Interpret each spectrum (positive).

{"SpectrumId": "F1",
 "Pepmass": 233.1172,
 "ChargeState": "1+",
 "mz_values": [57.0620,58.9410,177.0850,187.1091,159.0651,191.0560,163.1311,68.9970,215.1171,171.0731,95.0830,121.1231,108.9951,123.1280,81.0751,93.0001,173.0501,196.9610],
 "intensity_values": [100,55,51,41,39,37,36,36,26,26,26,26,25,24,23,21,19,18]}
Ion formula probably C14H17O3+. Some main peaks are unassigned, so the spectrum may be mixed. Retention 3030 s.

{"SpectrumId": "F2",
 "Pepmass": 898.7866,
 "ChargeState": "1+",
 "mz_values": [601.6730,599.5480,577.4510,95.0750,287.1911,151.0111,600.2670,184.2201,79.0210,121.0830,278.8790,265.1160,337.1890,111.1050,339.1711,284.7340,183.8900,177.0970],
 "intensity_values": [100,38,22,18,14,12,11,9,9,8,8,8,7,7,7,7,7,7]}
Ion formula probably C57H104NO6+. Retention 3029 s.

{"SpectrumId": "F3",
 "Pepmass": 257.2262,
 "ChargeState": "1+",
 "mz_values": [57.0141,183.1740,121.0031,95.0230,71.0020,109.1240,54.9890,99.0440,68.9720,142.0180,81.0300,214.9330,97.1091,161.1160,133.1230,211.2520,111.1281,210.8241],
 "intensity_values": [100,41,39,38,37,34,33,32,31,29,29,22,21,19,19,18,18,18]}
Unassigned. Retention 3030 s.

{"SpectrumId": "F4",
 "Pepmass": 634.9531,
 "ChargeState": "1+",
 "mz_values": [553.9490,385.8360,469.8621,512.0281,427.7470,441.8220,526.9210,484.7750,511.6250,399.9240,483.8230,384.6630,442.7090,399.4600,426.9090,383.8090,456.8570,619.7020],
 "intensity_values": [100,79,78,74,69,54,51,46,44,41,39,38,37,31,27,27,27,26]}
Reads as inorganic or metal-containing ion. Retention 3030 s.

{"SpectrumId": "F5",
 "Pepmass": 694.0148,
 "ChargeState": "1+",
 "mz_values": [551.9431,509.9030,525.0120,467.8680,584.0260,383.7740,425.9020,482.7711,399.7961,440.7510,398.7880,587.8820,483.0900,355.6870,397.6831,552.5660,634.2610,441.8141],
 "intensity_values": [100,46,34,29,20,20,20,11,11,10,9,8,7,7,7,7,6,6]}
Reads as inorganic or metal-containing ion. Retention 3033 s.

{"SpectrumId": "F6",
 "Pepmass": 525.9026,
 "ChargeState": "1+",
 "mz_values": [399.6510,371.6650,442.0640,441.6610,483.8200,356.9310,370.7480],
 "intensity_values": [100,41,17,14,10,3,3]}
Reads as inorganic or metal-containing ion. Retention 3032 s.

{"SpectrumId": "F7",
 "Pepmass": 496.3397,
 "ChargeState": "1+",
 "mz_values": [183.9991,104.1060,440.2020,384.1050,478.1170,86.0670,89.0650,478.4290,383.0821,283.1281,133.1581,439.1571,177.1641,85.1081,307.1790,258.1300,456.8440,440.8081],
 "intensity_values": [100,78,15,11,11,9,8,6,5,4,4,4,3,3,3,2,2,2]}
Main product ions: 183.9991 C3H7NO6P+, 104.1060 C5H14NO+. Ion formula probably C24H51NO7P+. Retention 3030 s.

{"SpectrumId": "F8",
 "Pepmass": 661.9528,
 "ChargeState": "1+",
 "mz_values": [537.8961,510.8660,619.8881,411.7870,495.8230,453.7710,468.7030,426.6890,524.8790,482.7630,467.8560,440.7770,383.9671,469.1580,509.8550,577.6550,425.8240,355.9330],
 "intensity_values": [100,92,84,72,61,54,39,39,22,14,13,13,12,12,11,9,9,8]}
Reads as inorganic or metal-containing ion. Retention 3029 s.

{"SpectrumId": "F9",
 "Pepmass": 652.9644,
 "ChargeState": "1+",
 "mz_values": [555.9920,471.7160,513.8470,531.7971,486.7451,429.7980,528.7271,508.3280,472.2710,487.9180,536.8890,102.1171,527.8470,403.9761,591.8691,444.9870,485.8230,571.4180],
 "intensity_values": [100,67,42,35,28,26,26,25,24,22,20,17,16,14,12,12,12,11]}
Reads as inorganic or metal-containing ion. Retention 3030 s.

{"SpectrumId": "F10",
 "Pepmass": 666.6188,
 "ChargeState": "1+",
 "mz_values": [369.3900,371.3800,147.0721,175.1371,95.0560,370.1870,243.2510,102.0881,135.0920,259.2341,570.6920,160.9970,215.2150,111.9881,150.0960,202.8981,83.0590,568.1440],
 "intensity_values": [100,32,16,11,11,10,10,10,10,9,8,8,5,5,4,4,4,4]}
Composition C45H80NO2+; not identified further. This scan alone may not settle the call. Some main peaks are unassigned, so the spectrum may be mixed. Retention 3030 s.

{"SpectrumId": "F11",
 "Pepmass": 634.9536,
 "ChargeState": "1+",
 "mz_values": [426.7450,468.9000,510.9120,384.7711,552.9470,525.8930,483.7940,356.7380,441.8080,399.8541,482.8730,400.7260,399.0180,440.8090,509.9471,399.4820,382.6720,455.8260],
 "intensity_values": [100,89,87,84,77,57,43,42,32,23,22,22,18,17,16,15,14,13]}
Reads as inorganic or metal-containing ion. Retention 3029 s.

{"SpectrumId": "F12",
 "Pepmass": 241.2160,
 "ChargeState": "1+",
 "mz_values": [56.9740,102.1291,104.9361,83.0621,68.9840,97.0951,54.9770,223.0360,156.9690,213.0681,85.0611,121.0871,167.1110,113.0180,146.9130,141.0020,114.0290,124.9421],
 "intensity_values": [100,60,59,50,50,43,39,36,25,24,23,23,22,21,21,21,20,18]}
Ion formula probably C15H29O2+. Some main peaks are unassigned, so the spectrum may be mixed. Retention 3029 s.

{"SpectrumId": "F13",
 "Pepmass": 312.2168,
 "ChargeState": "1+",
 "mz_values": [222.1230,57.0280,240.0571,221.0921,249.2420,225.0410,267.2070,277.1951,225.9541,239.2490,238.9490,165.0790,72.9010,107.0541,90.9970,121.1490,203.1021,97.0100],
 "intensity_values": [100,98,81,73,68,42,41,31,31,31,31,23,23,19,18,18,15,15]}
Ion formula probably C17H30NO4+. This ion alone may not settle the call. Some main peaks are unassigned, so the spectrum may be mixed. Retention 3030 s.

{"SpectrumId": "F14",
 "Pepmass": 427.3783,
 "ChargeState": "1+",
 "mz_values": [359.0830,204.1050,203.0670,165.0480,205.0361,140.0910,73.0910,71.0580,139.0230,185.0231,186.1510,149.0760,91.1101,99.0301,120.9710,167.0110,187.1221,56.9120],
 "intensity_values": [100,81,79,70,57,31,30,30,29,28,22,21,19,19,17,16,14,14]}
Composition C26H51O4+; not identified further. This scan alone may not settle the call. Some main peaks are unassigned, so the spectrum may be mixed. Retention 3029 s.

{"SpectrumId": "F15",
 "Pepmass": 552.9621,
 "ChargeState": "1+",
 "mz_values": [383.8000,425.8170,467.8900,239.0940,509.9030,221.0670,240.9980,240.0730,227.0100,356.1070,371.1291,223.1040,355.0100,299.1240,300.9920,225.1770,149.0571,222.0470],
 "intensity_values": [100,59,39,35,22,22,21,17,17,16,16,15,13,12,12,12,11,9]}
Reads as inorganic or metal-containing ion. This scan alone may not settle the call. Retention 3032 s.

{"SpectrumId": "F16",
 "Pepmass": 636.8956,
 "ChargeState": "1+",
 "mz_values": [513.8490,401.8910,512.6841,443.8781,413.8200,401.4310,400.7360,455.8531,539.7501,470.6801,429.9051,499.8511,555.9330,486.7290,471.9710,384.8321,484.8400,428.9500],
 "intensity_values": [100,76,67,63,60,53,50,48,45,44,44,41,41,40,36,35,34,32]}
Reads as inorganic or metal-containing ion. Retention 3032 s.

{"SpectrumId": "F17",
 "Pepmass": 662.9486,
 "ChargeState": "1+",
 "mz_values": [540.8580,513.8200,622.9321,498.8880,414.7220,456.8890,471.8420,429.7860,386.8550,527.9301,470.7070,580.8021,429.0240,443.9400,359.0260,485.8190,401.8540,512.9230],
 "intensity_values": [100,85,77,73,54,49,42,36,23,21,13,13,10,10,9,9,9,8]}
Reads as inorganic or metal-containing ion. Retention 3033 s.

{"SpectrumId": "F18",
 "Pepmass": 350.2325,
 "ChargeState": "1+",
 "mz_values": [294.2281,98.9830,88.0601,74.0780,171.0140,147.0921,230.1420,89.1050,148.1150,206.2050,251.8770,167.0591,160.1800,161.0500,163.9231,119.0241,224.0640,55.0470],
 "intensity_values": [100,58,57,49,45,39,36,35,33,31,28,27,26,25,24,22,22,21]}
Ion formula probably C20H32NO4+. Some main peaks are unassigned, so the spectrum may be mixed. Retention 3031 s.

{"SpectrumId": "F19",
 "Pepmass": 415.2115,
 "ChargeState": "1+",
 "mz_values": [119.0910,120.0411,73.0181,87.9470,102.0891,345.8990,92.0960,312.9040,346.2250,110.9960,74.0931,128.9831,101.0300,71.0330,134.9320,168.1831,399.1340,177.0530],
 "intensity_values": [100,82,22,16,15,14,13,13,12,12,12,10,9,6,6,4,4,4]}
Ion formula probably C24H31O6+. This scan alone may not settle the call. Retention 3031 s.

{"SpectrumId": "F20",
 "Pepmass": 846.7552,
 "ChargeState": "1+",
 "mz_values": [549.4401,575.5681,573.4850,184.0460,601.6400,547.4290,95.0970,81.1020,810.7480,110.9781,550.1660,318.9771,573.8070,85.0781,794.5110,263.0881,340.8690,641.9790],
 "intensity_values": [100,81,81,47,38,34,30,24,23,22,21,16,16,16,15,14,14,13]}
Composition C53H100NO6+; not identified further. Retention 3031 s.

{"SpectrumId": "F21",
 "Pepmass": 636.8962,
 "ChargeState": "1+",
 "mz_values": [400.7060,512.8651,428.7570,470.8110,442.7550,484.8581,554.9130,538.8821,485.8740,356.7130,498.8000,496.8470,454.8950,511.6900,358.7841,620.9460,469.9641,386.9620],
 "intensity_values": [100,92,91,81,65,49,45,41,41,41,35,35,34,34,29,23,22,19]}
Reads as inorganic or metal-containing ion. Retention 3030 s.

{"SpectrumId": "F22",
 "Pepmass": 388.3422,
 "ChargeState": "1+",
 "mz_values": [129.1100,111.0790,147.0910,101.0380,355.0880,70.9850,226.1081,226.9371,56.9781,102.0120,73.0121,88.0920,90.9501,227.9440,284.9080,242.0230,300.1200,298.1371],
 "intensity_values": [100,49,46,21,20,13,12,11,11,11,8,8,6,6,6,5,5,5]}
Not annotated. Retention 3030 s.

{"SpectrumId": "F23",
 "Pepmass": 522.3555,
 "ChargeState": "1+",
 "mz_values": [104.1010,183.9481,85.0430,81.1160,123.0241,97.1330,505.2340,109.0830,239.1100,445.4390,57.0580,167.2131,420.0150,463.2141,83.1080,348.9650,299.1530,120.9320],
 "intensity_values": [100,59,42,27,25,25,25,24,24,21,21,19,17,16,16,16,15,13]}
Ion formula probably C26H53NO7P+. This scan alone may not settle the call. Some main peaks are unassigned, so the spectrum may be mixed. Retention 3031 s.

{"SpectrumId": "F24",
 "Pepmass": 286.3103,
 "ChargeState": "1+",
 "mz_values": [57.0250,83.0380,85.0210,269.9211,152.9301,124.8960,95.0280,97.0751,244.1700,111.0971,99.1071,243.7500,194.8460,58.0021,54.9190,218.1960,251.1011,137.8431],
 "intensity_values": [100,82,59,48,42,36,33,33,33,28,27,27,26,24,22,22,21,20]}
Ion formula probably C18H40NO+. Some main peaks are unassigned, so the spectrum may be mixed. Retention 3030 s.

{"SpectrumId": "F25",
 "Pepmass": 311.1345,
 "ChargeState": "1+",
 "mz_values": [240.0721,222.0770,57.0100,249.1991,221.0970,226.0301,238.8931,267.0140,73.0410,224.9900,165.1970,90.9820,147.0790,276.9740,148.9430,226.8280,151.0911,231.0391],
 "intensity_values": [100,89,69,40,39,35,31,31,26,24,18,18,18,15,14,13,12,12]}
Reads as siloxane background ion. This scan alone may not settle the call. Retention 3029 s.

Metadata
Sample origin: Homo sapiens
Mass spectrometer: Orbitrap Eclipse
Method: MS/MS in quadrupole linear ion trap
Material: plasma (NIST SRM 1950 reference material)
Data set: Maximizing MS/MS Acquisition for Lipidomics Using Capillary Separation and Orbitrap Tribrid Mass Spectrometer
